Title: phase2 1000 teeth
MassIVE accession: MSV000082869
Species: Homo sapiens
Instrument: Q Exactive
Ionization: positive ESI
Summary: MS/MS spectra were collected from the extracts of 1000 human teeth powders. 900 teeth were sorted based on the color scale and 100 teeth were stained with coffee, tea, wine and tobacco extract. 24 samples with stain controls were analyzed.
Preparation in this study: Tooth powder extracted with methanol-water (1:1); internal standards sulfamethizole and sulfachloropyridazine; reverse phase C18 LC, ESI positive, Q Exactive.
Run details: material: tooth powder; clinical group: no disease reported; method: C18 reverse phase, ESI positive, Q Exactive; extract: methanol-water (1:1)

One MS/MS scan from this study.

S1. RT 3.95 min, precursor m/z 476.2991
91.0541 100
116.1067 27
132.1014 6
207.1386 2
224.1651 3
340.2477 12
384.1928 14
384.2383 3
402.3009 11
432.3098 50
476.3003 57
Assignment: Likely formula C27H41NO6 ([M+H]+, ion C27H42NO6+). Confidence 0.74.
Peak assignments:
- 476.3003 precursor
- 432.3098 C26H42NO4+
- 402.3009 C25H40NO3+
- 340.2477 C19H34NO4+
- 132.1014 C6H14NO2+
- 116.1067 C6H14NO+
- 91.0541 C7H7+
